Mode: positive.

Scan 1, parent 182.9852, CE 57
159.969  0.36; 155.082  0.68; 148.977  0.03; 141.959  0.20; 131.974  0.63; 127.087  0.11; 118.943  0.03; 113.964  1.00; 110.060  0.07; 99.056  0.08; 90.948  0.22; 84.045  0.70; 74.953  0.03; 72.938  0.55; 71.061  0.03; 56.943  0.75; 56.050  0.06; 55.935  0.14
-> Likely inorganic or metal-containing ion. RT 1.7 min.

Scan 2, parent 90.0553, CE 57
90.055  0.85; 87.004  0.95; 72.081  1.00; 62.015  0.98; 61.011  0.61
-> Best ion formula, uncertain: C3H8NO2+. This scan alone may not settle the call. Some main peaks are unassigned, so the spectrum may be mixed. RT 1.8 min.

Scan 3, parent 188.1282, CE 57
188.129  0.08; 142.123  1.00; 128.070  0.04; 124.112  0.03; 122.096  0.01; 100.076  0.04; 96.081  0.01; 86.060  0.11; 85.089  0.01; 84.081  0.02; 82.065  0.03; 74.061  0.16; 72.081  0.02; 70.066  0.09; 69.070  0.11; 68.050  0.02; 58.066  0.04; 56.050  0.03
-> [M+H]+ of C9H17NO3; probably 4-methyl-2-(2-oxopropylamino)pentanoic acid, CC(=O)CNC(CC(C)C)C(=O)O or a near isomer. Likely class: Carboxylic acids and derivatives. RT 1.8 min.
Peak formulas, by exact mass: 188.129 C9H18NO3+ precursor | 142.123 C8H16NO+ | 86.060 C4H8NO+ | 74.061 C3H8NO+ | 70.066 C4H8N+ | 69.070 C5H9+
Possible structures for C9H17NO3 [M+H]+ (probability): 4-methyl-2-(2-oxopropylamino)pentanoic acid, CC(=O)CNC(CC(C)C)C(=O)O 0.75 | CC(C)CC(NC(C)C=O)C(=O)O 0.06 | not listed 0.19

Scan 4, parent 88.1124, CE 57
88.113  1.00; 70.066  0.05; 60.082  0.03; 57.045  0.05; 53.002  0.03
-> The ion is C5H14N+. This scan alone may not settle the call. RT 1.8 min.

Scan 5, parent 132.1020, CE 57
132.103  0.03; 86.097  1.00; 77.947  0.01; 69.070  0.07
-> C6H14NO2+; most likely C6H13NO2 as [M+H]+. No structure assigned. RT 1.8 min.
Peak formulas, by exact mass: 132.103 C6H14NO2+ precursor | 86.097 C5H12N+ | 69.070 C5H9+
Possible structures for C6H13NO2 [M+H]+ (probability): Leucine, CC(C)CC(N)C(=O)O 0.34 | Isoleucine, CCC(C)C(N)C(=O)O 0.09 | Norleucine, CCCCC(N)C(=O)O 0.04 | not listed 0.53

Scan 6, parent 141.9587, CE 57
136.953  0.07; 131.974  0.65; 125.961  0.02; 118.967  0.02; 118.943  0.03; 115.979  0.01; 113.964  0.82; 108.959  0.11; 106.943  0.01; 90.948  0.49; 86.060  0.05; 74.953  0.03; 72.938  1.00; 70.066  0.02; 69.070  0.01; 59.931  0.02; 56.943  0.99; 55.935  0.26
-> Likely inorganic or metal-containing ion. RT 1.8 min.

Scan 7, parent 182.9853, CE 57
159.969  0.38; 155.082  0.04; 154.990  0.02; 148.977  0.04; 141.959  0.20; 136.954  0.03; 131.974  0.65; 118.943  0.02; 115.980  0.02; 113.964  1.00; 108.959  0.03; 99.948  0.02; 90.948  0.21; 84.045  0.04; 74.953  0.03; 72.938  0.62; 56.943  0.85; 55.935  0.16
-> Likely inorganic or metal-containing ion. RT 1.8 min.

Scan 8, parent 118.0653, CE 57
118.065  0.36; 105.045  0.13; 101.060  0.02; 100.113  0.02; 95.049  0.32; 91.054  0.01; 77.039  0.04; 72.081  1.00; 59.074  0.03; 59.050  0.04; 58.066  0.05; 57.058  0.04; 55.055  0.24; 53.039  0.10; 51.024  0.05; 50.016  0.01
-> The ion is C8H8N+. This scan alone may not settle the call. Some main peaks are unassigned, so the spectrum may be mixed. The spectrum may be mixed. RT 1.8 min.

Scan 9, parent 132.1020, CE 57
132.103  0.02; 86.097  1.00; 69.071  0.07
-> Tentatively Isoleucine, CCC(C)C(N)C(=O)O or a related isomer (C6H13NO2, [M+H]+). Likely class: Carboxylic acids and derivatives. RT 1.9 min.
Peak formulas, by exact mass: 132.103 C6H14NO2+ precursor | 86.097 C5H12N+ | 69.071 C5H9+
Possible structures for C6H13NO2 [M+H]+ (probability): Isoleucine, CCC(C)C(N)C(=O)O 0.53 | Leucine, CC(C)CC(N)C(=O)O 0.09 | Norleucine, CCCCC(N)C(=O)O 0.03 | not listed 0.35

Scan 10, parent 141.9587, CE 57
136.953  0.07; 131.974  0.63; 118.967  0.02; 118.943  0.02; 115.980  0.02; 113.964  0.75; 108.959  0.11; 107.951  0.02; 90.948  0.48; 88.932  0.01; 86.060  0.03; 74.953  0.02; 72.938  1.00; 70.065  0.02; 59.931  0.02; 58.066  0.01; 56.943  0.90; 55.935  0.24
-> Likely inorganic or metal-containing ion. RT 1.9 min.

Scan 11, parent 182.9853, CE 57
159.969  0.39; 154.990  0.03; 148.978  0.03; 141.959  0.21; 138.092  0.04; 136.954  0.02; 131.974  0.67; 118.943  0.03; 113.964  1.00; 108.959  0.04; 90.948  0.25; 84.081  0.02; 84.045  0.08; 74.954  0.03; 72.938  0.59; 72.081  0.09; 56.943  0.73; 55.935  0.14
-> Likely inorganic or metal-containing ion. RT 1.9 min.

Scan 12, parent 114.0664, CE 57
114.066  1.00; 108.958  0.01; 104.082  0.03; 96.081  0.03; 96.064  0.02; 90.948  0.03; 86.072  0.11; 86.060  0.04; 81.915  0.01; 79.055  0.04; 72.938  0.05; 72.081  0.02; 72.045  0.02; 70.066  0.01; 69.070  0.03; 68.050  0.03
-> C4H8N3O+; most likely C4H7N3O as [M+H]+. No structure assigned. RT 1.9 min.

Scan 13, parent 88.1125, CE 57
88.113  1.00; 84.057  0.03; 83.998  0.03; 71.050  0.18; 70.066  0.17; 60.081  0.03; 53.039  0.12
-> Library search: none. Formula: undetermined. Losses from the precursor: C2H4 to 60.081. By mass alone: 60.081 C3H10N+. RT 1.9 min.

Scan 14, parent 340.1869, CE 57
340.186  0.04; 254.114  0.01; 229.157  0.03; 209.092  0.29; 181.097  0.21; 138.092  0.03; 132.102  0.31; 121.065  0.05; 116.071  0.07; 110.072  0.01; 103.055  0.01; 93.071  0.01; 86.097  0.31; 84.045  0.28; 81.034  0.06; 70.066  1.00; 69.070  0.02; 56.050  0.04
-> Tentatively CCC(C)C(NC(=O)C1CCC(=O)N1)C(=O)N1CCCC1C(=O)O or a related isomer (C16H25N3O5, [M+H]+). RT 1.9 min.
Peak formulas, by exact mass: 340.186 C16H26N3O5+ precursor | 209.092 C10H13N2O3+ | 181.097 C9H13N2O2+ | 132.102 C6H14NO2+ | 121.065 C8H9O+ | 116.071 C5H10NO2+ | 86.097 C5H12N+ | 84.045 C4H6NO+ | 81.034 C5H5O+ | 70.066 C4H8N+ | 56.050 C3H6N+
Possible structures for C16H25N3O5 [M+H]+ (probability): CCC(C)C(NC(=O)C1CCC(=O)N1)C(=O)N1CCCC1C(=O)O 0.06 | CC(C)CC(NC(=O)C1CCCN1C(=O)C1CCC(=O)N1)C(=O)O (in silico) 0.03 | CCC(C)C(NC(=O)C1CCCN1C(=O)C1CCC(=O)N1)C(=O)O (in silico) 0.03 | not listed 0.88

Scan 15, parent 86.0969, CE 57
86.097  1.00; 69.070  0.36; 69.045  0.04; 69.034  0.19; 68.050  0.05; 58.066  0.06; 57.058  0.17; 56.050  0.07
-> C5H12N+; most likely C5H11N as [M+H]+. No structure assigned. RT 2.0 min.
Peak formulas, by exact mass: 86.097 C5H12N+ precursor | 69.070 C5H9+ | 58.066 C3H8N+ | 56.050 C3H6N+
Possible structures for C5H11N [M+H]+ (probability): pentan-2-imine, CCCC(C)=N 0.15 | Piperidine, C1CCNCC1 0.10 | not listed 0.75

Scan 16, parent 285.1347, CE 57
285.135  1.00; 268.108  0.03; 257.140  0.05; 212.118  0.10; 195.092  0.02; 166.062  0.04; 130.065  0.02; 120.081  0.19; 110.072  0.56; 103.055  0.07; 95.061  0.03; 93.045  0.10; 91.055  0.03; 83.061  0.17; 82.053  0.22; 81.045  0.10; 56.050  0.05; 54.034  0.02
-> Tentatively CYCLO(-HIS-PHE), O=C1NC(Cc2cnc[nH]2)C(=O)NC1Cc1ccccc1 or a related isomer (C15H16N4O2, [M+H]+). Likely class: Carboxylic acids and derivatives. RT 2.0 min.
Peak formulas, by exact mass: 285.135 C15H17N4O2+ precursor | 268.108 C15H14N3O2+ | 257.140 C14H17N4O+ | 212.118 C13H14N3+ | 166.062 C7H8N3O2+ | 130.065 C9H8N+ | 120.081 C8H10N+ | 110.072 C5H8N3+ | 103.055 C8H7+ | 95.061 C5H7N2+ | 93.045 C5H5N2+ | 91.055 C7H7+ | 83.061 C4H7N2+ | 81.045 C4H5N2+ | 56.050 C3H6N+
Possible structures (probability): CYCLO(-HIS-PHE), O=C1NC(Cc2cnc[nH]2)C(=O)NC1Cc1ccccc1 as [M+H]+ 0.69 | Phe-his, NC(Cc1ccccc1)C(=O)NC(Cc1cnc[nH]1)C(=O)O as [M+H-H2O]+ 0.09 | not listed 0.22

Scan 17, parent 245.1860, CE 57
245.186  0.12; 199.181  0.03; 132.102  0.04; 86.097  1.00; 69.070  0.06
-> Tentatively H-Leu-Ile-OH, CCC(C)C(NC(=O)C(N)CC(C)C)C(=O)O or a related isomer (C12H24N2O3, [M+H]+). Likely class: Carboxylic acids and derivatives. RT 2.0 min.
Peak formulas, by exact mass: 245.186 C12H25N2O3+ precursor | 86.097 C5H12N+ | 69.070 C5H9+
Possible structures for C12H24N2O3 [M+H]+ (probability): Isoleucylisoleucine, CCC(C)C(N)C(=O)NC(C(=O)O)C(C)CC 0.06 | Leucylleucine, CC(C)CC(N)C(=O)NC(CC(C)C)C(=O)O 0.05 | H-Leu-Ile-OH, CCC(C)C(NC(=O)C(N)CC(C)C)C(=O)O 0.05 | H-Ile-Leu-OH, CCC(C)C(N)C(=O)NC(CC(C)C)C(=O)O 0.04 | not listed 0.80

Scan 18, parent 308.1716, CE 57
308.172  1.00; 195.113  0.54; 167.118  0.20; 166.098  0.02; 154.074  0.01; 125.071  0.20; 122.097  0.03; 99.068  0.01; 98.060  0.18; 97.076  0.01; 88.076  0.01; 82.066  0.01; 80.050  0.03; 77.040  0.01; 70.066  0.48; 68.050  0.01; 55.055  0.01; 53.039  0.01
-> C14H22N5O3+; most likely C14H21N5O3 as [M+H]+. No structure assigned. RT 2.0 min.
Peak formulas, by exact mass: 308.172 C14H22N5O3+ precursor | 195.113 C10H15N2O2+ | 167.118 C9H15N2O+ | 125.071 C6H9N2O+ | 122.097 C8H12N+ | 98.060 C5H8NO+ | 80.050 C5H6N+ | 70.066 C4H8N+

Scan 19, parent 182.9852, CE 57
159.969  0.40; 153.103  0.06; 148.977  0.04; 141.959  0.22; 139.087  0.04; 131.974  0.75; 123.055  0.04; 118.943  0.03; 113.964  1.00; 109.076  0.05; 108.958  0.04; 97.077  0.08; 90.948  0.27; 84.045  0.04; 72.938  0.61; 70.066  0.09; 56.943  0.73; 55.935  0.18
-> Likely inorganic or metal-containing ion. RT 2.0 min.

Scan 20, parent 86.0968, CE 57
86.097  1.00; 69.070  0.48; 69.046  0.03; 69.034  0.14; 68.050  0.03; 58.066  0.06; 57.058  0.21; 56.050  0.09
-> C5H12N+; most likely C5H11N as [M+H]+. No structure assigned. RT 2.0 min.
Peak formulas, by exact mass: 86.097 C5H12N+ precursor | 69.070 C5H9+ | 58.066 C3H8N+ | 56.050 C3H6N+
Possible structures for C5H11N [M+H]+ (probability): pentan-2-imine, CCCC(C)=N 0.15 | Piperidine, C1CCNCC1 0.10 | not listed 0.75

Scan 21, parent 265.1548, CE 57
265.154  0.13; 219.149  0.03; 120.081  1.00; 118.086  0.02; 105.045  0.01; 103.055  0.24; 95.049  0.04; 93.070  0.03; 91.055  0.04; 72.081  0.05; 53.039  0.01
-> [M+H]+ of C14H20N2O3; probably Phenylalanylvaline, CC(C)C(NC(=O)C(N)Cc1ccccc1)C(=O)O or a near isomer. Likely class: Carboxylic acids and derivatives. RT 2.0 min.
Peak formulas, by exact mass: 265.154 C14H21N2O3+ precursor | 120.081 C8H10N+ | 103.055 C8H7+ | 95.049 C6H7O+ | 72.081 C4H10N+
Possible structures for C14H20N2O3 [M+H]+ (probability): Phenylalanylvaline, CC(C)C(NC(=O)C(N)Cc1ccccc1)C(=O)O 0.78 | not listed 0.22

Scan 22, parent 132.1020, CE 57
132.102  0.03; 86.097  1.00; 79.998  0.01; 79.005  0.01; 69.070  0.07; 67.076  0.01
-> C6H14NO2+; most likely C6H13NO2 as [M+H]+. No structure assigned. Likely class: Carboxylic acids and derivatives. RT 2.1 min.
Peak formulas, by exact mass: 132.102 C6H14NO2+ precursor | 86.097 C5H12N+ | 69.070 C5H9+
Possible structures for C6H13NO2 [M+H]+ (probability): Leucine, CC(C)CC(N)C(=O)O 0.15 | Norleucine, CCCCC(N)C(=O)O 0.07 | Isoleucine, CCC(C)C(N)C(=O)O 0.03 | not listed 0.75

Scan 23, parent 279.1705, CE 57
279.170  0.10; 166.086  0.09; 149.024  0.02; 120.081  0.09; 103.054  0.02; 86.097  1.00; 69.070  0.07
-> Tentatively H-Leu-Phe-OH, CC(C)CC(N)C(=O)NC(Cc1ccccc1)C(=O)O or a related isomer (C15H22N2O3, [M+H]+). Likely class: Carboxylic acids and derivatives. RT 2.1 min.
Peak formulas, by exact mass: 279.170 C15H23N2O3+ precursor | 166.086 C9H12NO2+ | 120.081 C8H10N+ | 86.097 C5H12N+ | 69.070 C5H9+
Possible structures for C15H22N2O3 [M+H]+ (probability): H-Leu-Phe-OH, CC(C)CC(N)C(=O)NC(Cc1ccccc1)C(=O)O 0.52 | H-Ile-Phe, CCC(C)C(N)C(=O)NC(Cc1ccccc1)C(=O)O 0.06 | not listed 0.42

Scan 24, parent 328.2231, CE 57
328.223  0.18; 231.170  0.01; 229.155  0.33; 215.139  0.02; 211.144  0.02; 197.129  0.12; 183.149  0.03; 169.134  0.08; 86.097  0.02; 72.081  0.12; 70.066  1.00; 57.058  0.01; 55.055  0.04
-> Tentatively Diprotin B, CC(C)CC(NC(=O)C1CCCN1C(=O)C(N)C(C)C)C(=O)O or a related isomer (C16H29N3O4, [M+H]+). RT 2.1 min.
Peak formulas, by exact mass: 328.223 C16H30N3O4+ precursor | 229.155 C11H21N2O3+ | 197.129 C10H17N2O2+ | 169.134 C9H17N2O+ | 72.081 C4H10N+ | 70.066 C4H8N+ | 55.055 C4H7+
Possible structures for C16H29N3O4 [M+H]+ (probability): Diprotin B, CC(C)CC(NC(=O)C1CCCN1C(=O)C(N)C(C)C)C(=O)O 0.30 | CCC(C)C(NC(=O)C1CCCN1C(=O)C(N)C(C)C)C(=O)O 0.11 | not listed 0.59

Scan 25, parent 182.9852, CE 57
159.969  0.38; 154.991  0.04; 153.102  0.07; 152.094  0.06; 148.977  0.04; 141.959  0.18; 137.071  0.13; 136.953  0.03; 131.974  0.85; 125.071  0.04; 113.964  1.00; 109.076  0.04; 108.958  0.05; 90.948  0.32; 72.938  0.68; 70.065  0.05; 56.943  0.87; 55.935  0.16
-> Likely inorganic or metal-containing ion. RT 2.1 min.

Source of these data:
Acquired on: Thermo Q Exactive HF hybrid Orbitrap
Material: bacterial growth medium
Run type: medium control
Medium: Brain Heart Infusion
Treatment: Desipraminehydrochloride
Dose: 20 µM
Run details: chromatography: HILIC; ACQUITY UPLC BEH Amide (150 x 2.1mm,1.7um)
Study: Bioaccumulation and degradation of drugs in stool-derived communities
